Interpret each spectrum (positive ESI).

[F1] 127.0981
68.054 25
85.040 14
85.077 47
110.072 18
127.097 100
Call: Ion formula probably C5H11N4+. This spectrum alone may not be enough to confirm it. Elutes at 84 s.

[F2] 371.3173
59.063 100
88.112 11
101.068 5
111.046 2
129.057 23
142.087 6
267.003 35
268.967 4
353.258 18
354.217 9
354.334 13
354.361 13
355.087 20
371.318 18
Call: Ion formula probably C22H43O4+. This spectrum alone may not be enough to confirm it. Elutes at 85 s.

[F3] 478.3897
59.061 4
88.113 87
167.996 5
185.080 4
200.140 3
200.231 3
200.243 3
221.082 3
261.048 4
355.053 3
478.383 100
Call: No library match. No formula scored well. Low-mass fragments fit 88.113 C5H14N+, 59.061 C2H7N2+. Elutes at 85 s.

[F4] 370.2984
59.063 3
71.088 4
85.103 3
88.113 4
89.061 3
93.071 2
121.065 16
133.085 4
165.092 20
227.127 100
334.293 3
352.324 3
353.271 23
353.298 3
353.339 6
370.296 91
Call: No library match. No formula scored well. Precursor loses NH3 to 353.271. Low-mass fragments fit 165.092 C10H13O2+, 121.065 C8H9O+. Elutes at 96 s.

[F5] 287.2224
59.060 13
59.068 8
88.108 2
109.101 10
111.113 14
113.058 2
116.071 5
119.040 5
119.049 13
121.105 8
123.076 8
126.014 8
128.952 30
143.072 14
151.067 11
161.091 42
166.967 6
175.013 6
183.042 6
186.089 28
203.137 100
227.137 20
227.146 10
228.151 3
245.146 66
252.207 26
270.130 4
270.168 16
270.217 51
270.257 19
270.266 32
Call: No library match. No formula scored well. Low-mass fragments fit 109.101 C8H13+, 59.060 C2H7N2+. Elutes at 100 s.

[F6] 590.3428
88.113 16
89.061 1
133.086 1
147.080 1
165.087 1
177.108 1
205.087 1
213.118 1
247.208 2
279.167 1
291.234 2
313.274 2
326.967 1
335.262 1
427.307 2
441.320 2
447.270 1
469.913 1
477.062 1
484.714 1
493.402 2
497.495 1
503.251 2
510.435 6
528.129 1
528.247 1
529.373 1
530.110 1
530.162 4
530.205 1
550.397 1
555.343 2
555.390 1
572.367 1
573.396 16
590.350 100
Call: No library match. No formula scored well. Low-mass fragments fit 133.086 C6H13O3+, 88.113 C5H14N+. Elutes at 102 s.

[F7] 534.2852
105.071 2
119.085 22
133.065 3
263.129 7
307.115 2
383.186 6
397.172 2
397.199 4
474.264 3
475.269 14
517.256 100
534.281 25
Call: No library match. No formula scored well. Precursor loses NH3 to 517.256. Low-mass fragments fit 119.085 C9H11+. Elutes at 113 s.

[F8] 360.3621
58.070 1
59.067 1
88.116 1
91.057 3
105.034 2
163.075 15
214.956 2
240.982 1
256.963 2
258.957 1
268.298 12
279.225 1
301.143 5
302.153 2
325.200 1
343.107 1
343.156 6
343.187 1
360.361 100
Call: The ion is C25H46N+. Elutes at 132 s.

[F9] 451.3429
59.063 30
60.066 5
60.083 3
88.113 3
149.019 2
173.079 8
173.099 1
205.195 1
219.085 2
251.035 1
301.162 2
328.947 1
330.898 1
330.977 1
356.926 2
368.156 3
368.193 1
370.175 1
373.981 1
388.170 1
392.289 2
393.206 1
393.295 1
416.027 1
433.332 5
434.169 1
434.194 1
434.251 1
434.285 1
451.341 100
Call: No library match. No formula scored well. Precursor loses H2O to 433.332. Low-mass fragments fit 88.113 C5H14N+. Elutes at 145 s.

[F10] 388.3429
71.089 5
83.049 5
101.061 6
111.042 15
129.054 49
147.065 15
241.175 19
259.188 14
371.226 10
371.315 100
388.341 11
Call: Likely Di(2-ethylhexyl) adipate, CCCCC(CC)COC(=O)CCCCC(=O)OCC(CC)CCCC or a close isomer (C22H42O4, [M+NH4]+). Class: Fatty Acyls. Elutes at 163 s.
Fragment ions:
  388.341 = C22H46NO4+ precursor
  371.315 = C22H43O4+ (NH3 lost)
  259.188 = C14H27O4+
  147.065 = C6H11O4+
  129.054 = C6H9O3+
  83.049 = C5H7O+
Chance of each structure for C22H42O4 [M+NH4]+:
  Di(2-ethylhexyl) adipate, CCCCC(CC)COC(=O)CCCCC(=O)OCC(CC)CCCC, p=0.42
  Dioctyl adipate, CCCCCCCCOC(=O)CCCCC(=O)OCCCCCCCC, p=0.07
  not listed, p=0.51

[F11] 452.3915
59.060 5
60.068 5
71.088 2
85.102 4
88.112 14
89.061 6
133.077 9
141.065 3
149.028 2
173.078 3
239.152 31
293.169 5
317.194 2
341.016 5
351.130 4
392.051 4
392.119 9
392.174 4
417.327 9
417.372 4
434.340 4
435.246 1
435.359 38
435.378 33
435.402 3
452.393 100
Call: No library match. No formula scored well. Low-mass fragments fit 88.112 C5H14N+, 85.102 C6H13+, 59.060 C2H7N2+. Elutes at 164 s.

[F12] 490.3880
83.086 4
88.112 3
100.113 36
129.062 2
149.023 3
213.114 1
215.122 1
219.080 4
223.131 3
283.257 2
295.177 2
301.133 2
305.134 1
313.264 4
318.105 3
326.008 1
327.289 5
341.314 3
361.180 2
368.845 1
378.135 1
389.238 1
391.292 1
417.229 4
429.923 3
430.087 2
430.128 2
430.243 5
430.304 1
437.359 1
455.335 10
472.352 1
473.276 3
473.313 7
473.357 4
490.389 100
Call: Ion formula probably C30H52NO4+. Elutes at 167 s.
Fragment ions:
  490.389 = C30H52NO4+ precursor
  327.289 = C20H39O3+
  223.131 = C13H19O3+
  149.023 = C8H5O3+
  100.113 = C6H14N+
  88.112 = C5H14N+
  83.086 = C6H11+

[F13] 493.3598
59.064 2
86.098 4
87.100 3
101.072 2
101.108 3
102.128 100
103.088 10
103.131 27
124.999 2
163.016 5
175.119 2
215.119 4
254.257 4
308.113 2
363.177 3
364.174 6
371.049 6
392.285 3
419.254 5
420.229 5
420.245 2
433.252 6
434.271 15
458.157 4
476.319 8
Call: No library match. No formula scored well. Low-mass fragments fit 103.088 C4H11N2O+, 102.128 C6H16N+. Elutes at 171 s.

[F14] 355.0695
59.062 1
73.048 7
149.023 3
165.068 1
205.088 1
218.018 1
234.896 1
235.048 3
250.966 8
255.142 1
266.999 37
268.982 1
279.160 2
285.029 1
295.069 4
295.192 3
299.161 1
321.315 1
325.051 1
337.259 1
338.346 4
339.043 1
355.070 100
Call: Likely siloxane background ion. Elutes at 179 s.

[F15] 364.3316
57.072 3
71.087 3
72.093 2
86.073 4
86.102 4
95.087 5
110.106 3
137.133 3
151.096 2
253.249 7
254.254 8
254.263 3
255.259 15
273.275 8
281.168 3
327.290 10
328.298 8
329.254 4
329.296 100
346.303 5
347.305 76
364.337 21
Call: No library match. Formula candidates: C22H42N3O+ (score 0.95, explains 42%). The first would be C22H41N3O as [M+H]+. If C22H42N3O+: main product ions: 347.305 C22H39N2O+, 329.296 C22H37N2+. Precursor loses NH3 to 347.305, H2O + NH3 to 329.296. Elutes at 191 s.

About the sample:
Study design: Untargeted lipidomics compares hepatic lipid profiles of wild type and knockout mice fed a high fat diet for 10 weeks. Each sample pooled liver tissue from three mice of the same group.
Sample: method: QTOF positive mode; material: lipid standards; run type: standard
Dataset: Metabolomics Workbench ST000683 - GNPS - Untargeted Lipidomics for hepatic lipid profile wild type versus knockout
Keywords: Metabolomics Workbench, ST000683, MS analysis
